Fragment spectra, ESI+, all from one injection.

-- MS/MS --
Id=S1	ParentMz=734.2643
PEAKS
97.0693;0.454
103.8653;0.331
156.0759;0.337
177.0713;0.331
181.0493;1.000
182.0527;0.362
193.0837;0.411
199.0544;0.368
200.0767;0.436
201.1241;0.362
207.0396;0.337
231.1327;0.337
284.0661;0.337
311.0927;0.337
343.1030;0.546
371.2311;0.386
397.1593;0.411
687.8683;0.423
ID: Ion formula probably C35H44NO16+. This scan alone may not settle the call. (p = 0.77). tR 218 s.
Peak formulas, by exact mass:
397.1593 C30H21O+
343.1030 C15H19O9+
311.0927 C18H15O5+
200.0767 C5H14NO7+
181.0493 C9H9O4+
177.0713 C14H9+

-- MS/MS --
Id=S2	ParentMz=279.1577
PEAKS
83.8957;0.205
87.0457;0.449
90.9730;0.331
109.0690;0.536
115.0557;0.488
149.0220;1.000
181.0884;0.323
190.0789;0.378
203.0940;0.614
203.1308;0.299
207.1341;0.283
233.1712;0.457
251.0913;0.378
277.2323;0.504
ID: Ion formula probably C16H23O4+. This scan alone may not settle the call. Some main peaks are unassigned, so the spectrum may be mixed. tR 220 s.

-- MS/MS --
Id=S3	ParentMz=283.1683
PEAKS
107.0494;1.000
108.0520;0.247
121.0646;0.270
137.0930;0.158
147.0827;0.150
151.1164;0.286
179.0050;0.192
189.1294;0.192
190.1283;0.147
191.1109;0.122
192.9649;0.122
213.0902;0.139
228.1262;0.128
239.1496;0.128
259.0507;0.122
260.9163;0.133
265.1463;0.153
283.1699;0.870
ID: Ion formula probably C19H23O2+. Some main peaks are unassigned, so the spectrum may be mixed. tR 222 s.

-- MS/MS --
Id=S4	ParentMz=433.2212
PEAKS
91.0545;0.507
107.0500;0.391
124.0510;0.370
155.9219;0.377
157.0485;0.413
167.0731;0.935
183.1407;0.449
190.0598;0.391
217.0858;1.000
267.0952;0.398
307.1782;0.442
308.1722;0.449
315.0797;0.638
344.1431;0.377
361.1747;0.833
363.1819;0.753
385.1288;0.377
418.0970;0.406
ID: Ion formula probably C24H33O7+. This scan alone may not settle the call. Some main peaks are unassigned, so the spectrum may be mixed. tR 223 s.

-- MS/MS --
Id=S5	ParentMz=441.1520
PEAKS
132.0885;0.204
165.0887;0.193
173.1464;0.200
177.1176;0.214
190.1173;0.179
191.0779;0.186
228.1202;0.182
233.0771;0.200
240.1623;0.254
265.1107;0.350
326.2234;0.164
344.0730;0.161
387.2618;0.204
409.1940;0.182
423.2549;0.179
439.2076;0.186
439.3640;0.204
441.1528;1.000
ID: Ion formula probably C22H26NaO8+. Another ion of the same compound would help confirm this. Some main peaks are unassigned, so the spectrum may be mixed. tR 225 s.

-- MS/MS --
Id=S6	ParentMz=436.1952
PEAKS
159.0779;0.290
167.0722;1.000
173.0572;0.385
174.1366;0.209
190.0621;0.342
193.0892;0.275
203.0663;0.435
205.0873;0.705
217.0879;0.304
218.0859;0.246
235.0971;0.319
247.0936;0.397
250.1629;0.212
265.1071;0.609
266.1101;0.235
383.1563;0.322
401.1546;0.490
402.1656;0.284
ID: Ion formula probably C22H30NO8+. (p = 0.85). tR 225 s.
Peak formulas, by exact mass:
265.1071 C14H17O5+
250.1629 C11H24NO5+
235.0971 C13H15O4+
205.0873 C12H13O3+

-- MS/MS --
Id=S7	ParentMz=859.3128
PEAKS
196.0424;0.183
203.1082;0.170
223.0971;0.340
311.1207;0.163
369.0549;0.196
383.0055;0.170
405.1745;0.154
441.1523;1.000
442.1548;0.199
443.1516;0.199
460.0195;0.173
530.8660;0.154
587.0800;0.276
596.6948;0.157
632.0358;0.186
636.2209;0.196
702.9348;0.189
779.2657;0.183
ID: Ion formula probably C44H52NaO16+. Another ion of the same compound would help confirm this. (p = 0.83). tR 225 s.
Peak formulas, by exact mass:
587.0800 C28H20NaO13+
223.0971 C12H15O4+
203.1082 C13H15O2+

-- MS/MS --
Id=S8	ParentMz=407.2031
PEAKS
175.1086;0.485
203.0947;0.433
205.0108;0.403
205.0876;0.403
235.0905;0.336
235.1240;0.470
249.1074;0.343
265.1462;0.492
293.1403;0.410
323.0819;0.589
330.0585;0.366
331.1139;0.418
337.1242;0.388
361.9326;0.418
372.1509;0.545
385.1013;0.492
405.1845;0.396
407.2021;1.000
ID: Ion formula probably C20H32NaO7+. The call may need more than this one scan. Some main peaks are unassigned, so the spectrum may be mixed. tR 227 s.

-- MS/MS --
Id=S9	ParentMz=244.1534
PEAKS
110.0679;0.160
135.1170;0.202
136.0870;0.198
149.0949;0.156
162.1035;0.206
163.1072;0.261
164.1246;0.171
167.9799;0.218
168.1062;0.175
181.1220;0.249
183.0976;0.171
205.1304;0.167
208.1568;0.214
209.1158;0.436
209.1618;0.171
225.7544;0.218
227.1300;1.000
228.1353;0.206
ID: Ion formula probably C12H22NO4+. tR 227 s.

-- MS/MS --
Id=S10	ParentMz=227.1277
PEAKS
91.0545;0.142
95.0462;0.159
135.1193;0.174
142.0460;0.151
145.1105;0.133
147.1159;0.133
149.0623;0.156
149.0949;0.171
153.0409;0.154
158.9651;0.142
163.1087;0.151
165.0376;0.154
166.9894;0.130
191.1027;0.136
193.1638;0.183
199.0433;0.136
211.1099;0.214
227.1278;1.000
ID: Ion formula probably C12H19O4+. Some main peaks are unassigned, so the spectrum may be mixed. tR 229 s.

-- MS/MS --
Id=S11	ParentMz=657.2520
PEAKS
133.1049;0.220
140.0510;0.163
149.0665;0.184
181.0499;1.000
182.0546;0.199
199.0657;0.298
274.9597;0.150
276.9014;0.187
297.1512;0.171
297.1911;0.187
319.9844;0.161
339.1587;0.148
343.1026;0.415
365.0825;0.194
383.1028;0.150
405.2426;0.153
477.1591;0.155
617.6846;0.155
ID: Ion formula probably C34H41O13+. Another ion of the same compound would help confirm this. tR 229 s.

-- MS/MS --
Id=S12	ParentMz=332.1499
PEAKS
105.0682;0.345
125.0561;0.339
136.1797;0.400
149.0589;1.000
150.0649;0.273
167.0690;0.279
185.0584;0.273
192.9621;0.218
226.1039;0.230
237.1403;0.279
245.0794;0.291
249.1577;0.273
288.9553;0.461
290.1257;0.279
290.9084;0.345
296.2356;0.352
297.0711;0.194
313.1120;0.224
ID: Ion formula probably C18H22NO5+. This scan alone may not settle the call. Some main peaks are unassigned, so the spectrum may be mixed. tR 232 s.

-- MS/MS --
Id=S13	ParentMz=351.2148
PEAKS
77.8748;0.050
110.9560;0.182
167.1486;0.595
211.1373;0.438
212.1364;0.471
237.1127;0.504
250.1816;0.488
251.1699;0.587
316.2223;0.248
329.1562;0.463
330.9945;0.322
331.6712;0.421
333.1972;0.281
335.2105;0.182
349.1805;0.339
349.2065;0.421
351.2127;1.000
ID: Ion formula probably C20H31O5+. This scan alone may not settle the call. Some main peaks are unassigned, so the spectrum may be mixed. tR 235 s.

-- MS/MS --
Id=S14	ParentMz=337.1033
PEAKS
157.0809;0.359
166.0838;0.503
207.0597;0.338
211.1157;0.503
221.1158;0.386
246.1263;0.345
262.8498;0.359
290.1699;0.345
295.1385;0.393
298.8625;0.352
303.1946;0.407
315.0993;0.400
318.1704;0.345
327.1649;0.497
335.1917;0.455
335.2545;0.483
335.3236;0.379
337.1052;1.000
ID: Ion formula probably C18H18NaO5+. Another ion of the same compound would help confirm this. Some main peaks are unassigned, so the spectrum may be mixed. tR 237 s.

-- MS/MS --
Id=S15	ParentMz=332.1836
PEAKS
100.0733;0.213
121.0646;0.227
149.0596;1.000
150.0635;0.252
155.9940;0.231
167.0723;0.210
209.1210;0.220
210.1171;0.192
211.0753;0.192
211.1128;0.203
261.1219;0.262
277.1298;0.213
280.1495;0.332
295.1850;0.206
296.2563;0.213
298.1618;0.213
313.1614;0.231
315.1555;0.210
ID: Ion formula probably C19H26NO4+. This scan alone may not settle the call. Some main peaks are unassigned, so the spectrum may be mixed. tR 237 s.

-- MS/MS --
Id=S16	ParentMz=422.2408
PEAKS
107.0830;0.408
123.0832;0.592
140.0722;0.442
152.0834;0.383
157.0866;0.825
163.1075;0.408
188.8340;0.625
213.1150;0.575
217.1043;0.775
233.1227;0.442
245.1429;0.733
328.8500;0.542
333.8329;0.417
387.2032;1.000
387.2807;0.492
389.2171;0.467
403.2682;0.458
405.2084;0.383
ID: Neutral losses: H2O + NH3 to 387.2032. tR 239 s.

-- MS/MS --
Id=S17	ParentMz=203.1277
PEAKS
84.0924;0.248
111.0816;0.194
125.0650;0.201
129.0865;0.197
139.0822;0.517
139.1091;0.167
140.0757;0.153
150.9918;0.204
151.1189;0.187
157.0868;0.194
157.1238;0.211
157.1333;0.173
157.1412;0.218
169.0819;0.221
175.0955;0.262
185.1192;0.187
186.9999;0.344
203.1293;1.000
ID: Ion formula probably C10H19O4+. tR 240 s.

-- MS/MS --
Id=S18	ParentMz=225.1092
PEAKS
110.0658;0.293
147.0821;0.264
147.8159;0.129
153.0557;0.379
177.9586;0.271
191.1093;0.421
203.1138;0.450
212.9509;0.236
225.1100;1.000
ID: Ion formula probably C10H18NaO4+. Another ion of the same compound would help confirm this. Some main peaks are unassigned, so the spectrum may be mixed. tR 240 s.

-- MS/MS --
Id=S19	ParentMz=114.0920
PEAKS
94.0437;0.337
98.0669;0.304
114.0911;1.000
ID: Ion formula probably C6H12NO+. This scan alone may not settle the call. tR 245 s.

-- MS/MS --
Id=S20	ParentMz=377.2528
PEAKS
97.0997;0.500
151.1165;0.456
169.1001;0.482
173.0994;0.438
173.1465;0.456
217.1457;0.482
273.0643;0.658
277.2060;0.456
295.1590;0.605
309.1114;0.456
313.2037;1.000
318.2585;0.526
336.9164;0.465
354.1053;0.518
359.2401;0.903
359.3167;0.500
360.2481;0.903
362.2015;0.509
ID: Neutral losses: H2O to 359.2401. Fragments with one fitting formula: 97.0997 C7H13+. tR 246 s.

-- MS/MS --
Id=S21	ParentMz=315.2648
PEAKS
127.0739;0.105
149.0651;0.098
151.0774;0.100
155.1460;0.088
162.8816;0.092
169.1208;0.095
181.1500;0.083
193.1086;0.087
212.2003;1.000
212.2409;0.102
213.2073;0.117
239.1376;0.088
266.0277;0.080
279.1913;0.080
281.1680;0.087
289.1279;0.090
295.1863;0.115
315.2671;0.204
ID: Composition C17H35N2O3+; not identified further. This scan alone may not settle the call. (p = 0.97). tR 247 s.
Peak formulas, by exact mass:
315.2671 C17H35N2O3+ (precursor)
212.2003 C13H26NO+
169.1208 C10H17O2+
127.0739 C7H11O2+
Possible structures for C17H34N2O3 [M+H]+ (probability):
2-[3-(decanoylamino)propyl-dimethylazaniumyl]acetate, CCCCCCCCCC(=O)NCCC[N+](C)(C)CC(=O)[O-], p=0.48
none of these, p=0.52

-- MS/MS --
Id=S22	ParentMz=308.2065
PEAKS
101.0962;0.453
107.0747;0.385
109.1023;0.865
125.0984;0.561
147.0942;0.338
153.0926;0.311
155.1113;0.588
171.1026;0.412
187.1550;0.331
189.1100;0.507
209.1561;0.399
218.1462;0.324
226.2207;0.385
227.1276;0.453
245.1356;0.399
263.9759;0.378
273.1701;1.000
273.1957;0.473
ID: Ion formula probably C14H30NO6+. This scan alone may not settle the call. Some main peaks are unassigned, so the spectrum may be mixed. tR 247 s.

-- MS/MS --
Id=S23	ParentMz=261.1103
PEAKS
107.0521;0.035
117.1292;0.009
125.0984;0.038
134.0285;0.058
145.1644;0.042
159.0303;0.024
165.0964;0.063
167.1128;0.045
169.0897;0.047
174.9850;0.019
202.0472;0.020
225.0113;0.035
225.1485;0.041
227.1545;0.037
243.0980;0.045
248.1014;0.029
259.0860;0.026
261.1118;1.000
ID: Ion formula probably C13H18NaO4+. This scan alone may not settle the call. tR 250 s.

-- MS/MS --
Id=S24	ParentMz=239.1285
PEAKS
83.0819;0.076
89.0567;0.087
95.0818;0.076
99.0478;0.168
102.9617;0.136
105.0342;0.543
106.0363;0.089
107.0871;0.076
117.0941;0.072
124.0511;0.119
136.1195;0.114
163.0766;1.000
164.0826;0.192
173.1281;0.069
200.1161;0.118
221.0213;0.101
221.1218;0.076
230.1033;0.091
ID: C13H19O4+; most likely C13H18O4 as [M+H]+. No structure assigned. Likely class: Benzene and substituted derivatives. This scan alone may not settle the call. (p = 0.93). tR 250 s.
Peak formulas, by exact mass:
163.0766 C10H11O2+ (C3H8O2 lost)
105.0342 C7H5O+
Possible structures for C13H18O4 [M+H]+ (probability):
1-(2-hydroxypropoxy)propan-2-yl benzoate, CC(O)COCC(C)OC(=O)c1ccccc1, p=0.17
1-(1-hydroxypropan-2-yloxy)propan-2-yl benzoate, CC(CO)OCC(C)OC(=O)c1ccccc1, p=0.08
2-(2-hydroxypropoxy)propyl benzoate, CC(O)COC(C)COC(=O)c1ccccc1, p=0.08
3-(3-hydroxypropoxy)propyl benzoate, O=C(OCCCOCCCO)c1ccccc1, p=0.05
2-(1-hydroxypropan-2-yloxy)propyl benzoate, CC(CO)OC(C)COC(=O)c1ccccc1, p=0.04
none of these, p=0.58

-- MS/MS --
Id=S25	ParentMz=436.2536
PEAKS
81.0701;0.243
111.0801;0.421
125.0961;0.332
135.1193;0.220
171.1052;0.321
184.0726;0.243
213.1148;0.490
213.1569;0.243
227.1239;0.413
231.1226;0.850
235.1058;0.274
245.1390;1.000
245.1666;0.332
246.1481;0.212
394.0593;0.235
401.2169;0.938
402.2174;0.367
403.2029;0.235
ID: Composition C20H38NO9+; not identified further. Likely class: Glycerolipids. This scan alone may not settle the call. (p = 0.96). tR 251 s.
Peak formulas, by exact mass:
401.2169 C20H33O8+ (H2O + NH3 lost)
245.1390 C12H21O5+
231.1226 C11H19O5+
125.0961 C8H13O+
111.0801 C7H11O+
81.0701 C6H9+

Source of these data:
Organism or sample type: Homo sapiens
MS platform: maXis
Study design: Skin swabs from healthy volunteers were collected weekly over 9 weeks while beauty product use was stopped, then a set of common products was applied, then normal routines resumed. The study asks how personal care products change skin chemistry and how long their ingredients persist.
This injection: treatment: no beauty products; material: skin swab, Foot; clinical group: healthy; time: week 1.5; method: C18 positive ESI, maXis Q-TOF
Data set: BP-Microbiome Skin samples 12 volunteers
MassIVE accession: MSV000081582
